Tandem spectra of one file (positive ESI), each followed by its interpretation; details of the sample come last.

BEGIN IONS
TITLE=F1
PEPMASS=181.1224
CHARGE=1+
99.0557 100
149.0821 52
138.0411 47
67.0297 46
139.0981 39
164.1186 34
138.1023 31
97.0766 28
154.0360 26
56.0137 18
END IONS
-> Fragments with one fitting formula: 164.1186 C9H14N3+, 138.1023 C7H12N3+. Retention 0.8 min.

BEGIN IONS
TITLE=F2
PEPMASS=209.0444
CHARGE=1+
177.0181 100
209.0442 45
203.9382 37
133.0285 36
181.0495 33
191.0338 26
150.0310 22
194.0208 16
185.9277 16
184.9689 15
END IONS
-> Unassigned. Retention 1.2 min.

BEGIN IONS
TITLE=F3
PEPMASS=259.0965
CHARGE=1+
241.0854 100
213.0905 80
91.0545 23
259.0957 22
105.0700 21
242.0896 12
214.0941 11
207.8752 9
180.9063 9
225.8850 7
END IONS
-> Fragments with one fitting formula: 105.0700 C8H9+, 91.0545 C7H7+. Retention 2.8 min.

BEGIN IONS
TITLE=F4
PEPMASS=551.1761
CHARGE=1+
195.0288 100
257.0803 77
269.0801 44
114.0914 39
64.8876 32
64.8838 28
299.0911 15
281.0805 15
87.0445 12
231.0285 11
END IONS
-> Fragments with one fitting formula: 114.0914 C6H12NO+, 87.0445 C4H7O2+. Retention 2.8 min.

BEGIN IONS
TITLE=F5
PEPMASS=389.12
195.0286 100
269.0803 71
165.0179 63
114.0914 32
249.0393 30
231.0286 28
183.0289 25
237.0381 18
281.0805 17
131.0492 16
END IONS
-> Fragments with one fitting formula: 114.0914 C6H12NO+. Retention 2.8 min.

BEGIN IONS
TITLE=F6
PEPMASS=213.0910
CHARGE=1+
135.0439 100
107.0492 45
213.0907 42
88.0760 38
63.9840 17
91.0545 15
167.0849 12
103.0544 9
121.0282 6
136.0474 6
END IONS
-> Fragments with one fitting formula: 107.0492 C7H7O+, 103.0544 C8H7+, 91.0545 C7H7+, 88.0760 C4H10NO+. Retention 2.9 min.

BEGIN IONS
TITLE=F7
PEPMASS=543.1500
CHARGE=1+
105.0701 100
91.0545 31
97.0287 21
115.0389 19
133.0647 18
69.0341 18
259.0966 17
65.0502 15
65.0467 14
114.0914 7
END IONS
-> Fragments with one fitting formula: 115.0389 C5H7O3+, 114.0914 C6H12NO+, 105.0701 C8H9+, 97.0287 C5H5O2+, 91.0545 C7H7+, 69.0341 C4H5O+. Retention 3.1 min.

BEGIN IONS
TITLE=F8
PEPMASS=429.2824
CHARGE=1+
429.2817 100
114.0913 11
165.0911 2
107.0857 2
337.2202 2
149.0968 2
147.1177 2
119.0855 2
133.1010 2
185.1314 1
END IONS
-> Fragments with one fitting formula: 149.0968 C10H13O+, 119.0855 C9H11+, 114.0913 C6H12NO+, 107.0857 C8H11+. Retention 3.3 min.

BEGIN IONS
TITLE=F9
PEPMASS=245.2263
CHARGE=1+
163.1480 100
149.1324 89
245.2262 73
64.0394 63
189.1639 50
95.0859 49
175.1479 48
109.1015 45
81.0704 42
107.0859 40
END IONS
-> Fragments with one fitting formula: 163.1480 C12H19+, 109.1015 C8H13+, 107.0859 C8H11+, 95.0859 C7H11+, 81.0704 C6H9+. Retention 3.5 min.

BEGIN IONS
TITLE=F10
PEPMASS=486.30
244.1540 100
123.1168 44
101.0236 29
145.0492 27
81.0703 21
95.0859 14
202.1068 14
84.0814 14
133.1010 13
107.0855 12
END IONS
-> Fragments with one fitting formula: 107.0855 C8H11+, 101.0236 C4H5O3+, 95.0859 C7H11+, 84.0814 C5H10N+, 81.0703 C6H9+. Retention 3.5 min.

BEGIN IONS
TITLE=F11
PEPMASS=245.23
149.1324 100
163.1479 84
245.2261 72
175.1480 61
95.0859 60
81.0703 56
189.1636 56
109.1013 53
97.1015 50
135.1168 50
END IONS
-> Not annotated. Retention 3.6 min.

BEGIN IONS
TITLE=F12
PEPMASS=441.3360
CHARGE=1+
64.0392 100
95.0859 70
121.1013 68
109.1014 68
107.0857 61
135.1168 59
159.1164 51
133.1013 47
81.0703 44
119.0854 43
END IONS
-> Fragments with one fitting formula: 119.0854 C9H11+, 109.1014 C8H13+, 107.0857 C8H11+, 95.0859 C7H11+, 81.0703 C6H9+. Retention 3.6 min.

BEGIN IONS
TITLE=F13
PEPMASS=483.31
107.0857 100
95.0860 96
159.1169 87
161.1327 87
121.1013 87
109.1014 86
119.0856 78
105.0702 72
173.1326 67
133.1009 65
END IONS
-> Fragments with one fitting formula: 173.1326 C13H17+, 119.0856 C9H11+, 109.1014 C8H13+, 107.0857 C8H11+, 105.0702 C8H9+, 95.0860 C7H11+. Retention 4.0 min.

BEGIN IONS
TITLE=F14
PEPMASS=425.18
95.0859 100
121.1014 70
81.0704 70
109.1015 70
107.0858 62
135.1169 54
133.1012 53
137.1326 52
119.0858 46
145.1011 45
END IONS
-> Fragments with one fitting formula: 137.1326 C10H17+, 119.0858 C9H11+, 109.1015 C8H13+, 107.0858 C8H11+, 95.0859 C7H11+, 81.0704 C6H9+. Retention 4.1 min.

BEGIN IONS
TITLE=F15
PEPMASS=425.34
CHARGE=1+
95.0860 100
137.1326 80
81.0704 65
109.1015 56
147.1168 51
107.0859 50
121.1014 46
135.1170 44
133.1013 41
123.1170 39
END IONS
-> Fragments with one fitting formula: 137.1326 C10H17+, 109.1015 C8H13+, 107.0859 C8H11+, 95.0860 C7H11+, 81.0704 C6H9+. Retention 4.2 min.

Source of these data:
Source: Euphorbiaceae
Acquired on: Q-Exactive Plus
Preparation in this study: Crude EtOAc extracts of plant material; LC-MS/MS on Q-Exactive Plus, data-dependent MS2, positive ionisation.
Method: Q-Exactive Plus, ddMS2, positive mode
Extract: ethyl acetate
Material: plant crude extract
Setting: New Caledonia
Study: New Caledonian Euphorbiaceae part2
